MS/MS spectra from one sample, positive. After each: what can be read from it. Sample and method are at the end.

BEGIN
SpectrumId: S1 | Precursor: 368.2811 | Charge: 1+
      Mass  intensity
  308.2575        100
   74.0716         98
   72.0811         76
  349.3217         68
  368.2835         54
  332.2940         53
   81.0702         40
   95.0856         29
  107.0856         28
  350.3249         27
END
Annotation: Small ions: 107.0856 C8H11+, 95.0856 C7H11+, 81.0702 C6H9+, 74.0716 C2H8N3+, 72.0811 C4H10N+. Tentative formulas, best first: C21H38NO4+, score 0.20. RT 4.2 min.

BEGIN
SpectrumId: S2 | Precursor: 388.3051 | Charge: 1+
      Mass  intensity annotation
  353.2481        100
  371.2610         81
  275.2013         73 C18H27O2+
  107.0855         51   C8H11+
   81.0702         49    C6H9+
  121.1011         47
  119.0855         45   C9H11+
   95.0857         42   C7H11+
  159.1171         42  C12H15+
  145.1011         41  C11H13+
END
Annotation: The ion is C21H42NO5+. Class: Fatty Acyls. This scan alone may not settle the call. RT 4.1 min.

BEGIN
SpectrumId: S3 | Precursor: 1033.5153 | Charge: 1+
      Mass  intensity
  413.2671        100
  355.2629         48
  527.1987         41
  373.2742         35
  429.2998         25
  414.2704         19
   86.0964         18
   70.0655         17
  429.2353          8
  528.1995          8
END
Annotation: Small ions: 86.0964 C5H12N+, 70.0655 C4H8N+. Commonly read as 86.0964 (leucine or isoleucine immonium), 70.0655 (proline immonium), though other structures fit. RT 3.8 min.

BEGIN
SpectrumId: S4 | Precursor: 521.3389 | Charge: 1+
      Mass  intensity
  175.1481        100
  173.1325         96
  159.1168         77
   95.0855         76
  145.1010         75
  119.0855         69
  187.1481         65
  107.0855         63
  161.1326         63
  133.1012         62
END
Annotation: Small ions: 173.1325 C13H17+, 161.1326 C12H17+, 159.1168 C12H15+, 145.1010 C11H13+, 119.0855 C9H11+, 107.0855 C8H11+, 95.0855 C7H11+. Tentative formulas, best first: C29H49N2O4S+, score 0.13. RT 3.7 min.

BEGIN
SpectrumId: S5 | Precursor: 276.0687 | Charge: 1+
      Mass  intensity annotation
  217.0319        100 C12H9O2S+ loss of C2H5NO
  231.0474         84 C13H11O2S+ loss of CH3NO
  200.0290         69 C12H8OS+•
  244.0425         62 C13H10NO2S+ loss of CH4O
  221.1538         58
  276.0685         48 C14H14NO3S+ precursor
  185.1325         45
  175.1481         43
  257.1739         34
  259.0419         31 C14H11O3S+ loss of NH3
END
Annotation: Ion formula probably C14H14NO3S+. This scan alone may not settle the call. RT 3.6 min.

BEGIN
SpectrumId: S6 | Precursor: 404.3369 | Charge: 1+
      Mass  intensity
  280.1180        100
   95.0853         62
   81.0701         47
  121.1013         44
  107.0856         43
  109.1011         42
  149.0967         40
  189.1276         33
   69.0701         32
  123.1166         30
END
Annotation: Small ions: 149.0967 C10H13O+, 123.1166 C9H15+, 109.1011 C8H13+, 107.0856 C8H11+, 95.0853 C7H11+, 81.0701 C6H9+, 69.0701 C5H9+. RT 5.0 min.

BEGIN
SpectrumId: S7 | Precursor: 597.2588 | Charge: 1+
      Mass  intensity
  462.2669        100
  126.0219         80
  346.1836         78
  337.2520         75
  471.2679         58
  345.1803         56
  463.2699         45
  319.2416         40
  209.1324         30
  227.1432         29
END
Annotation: Tentatively 3-Sulfocholyltaurine, CC(CCC(=O)NCCS(=O)(=O)O)C1CCC2C3C(O)CC4CC(OS(=O)(=O)O)CCC4(C)C3CC(O)C12C or a related isomer (C26H45NO10S2, [M+H]+). Class: Steroids and steroid derivatives. The selected precursor is its M+1 isotope peak. RT 3.3 min.

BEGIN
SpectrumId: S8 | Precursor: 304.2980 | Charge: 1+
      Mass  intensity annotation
  304.2986        100 C21H38N+ precursor
   91.0543         59    C7H7+
  212.2373         30 C14H30N+ loss of C7H8
   58.0656         21   C3H8N+
  123.0439         17
   81.0700         10    C6H9+
   95.0854          9   C7H11+
  121.1009          6
  180.1018          6
  113.0595          6
END
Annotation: [M]+ of C21H38N; probably Benzododecinium, CCCCCCCCCCCC[N+](C)(C)Cc1ccccc1 or a near isomer. This scan alone may not settle the call. RT 4.9 min.
Structure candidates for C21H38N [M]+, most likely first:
- Benzododecinium, CCCCCCCCCCCC[N+](C)(C)Cc1ccccc1: 0.78
- other: 0.22

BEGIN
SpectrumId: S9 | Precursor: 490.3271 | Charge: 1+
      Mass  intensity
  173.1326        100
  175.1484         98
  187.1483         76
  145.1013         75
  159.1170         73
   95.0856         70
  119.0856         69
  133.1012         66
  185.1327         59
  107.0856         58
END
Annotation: Ion formula probably C29H45O6+. The selected precursor is its M+1 isotope peak. RT 3.7 min.

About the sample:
Sample origin: Mus musculus
MS platform: Q Exactive
Study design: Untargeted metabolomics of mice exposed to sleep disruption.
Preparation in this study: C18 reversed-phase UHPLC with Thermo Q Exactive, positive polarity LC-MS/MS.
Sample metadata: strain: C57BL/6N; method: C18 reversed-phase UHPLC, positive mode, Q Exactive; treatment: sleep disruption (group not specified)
Study: ONR MouseStudy
Accession: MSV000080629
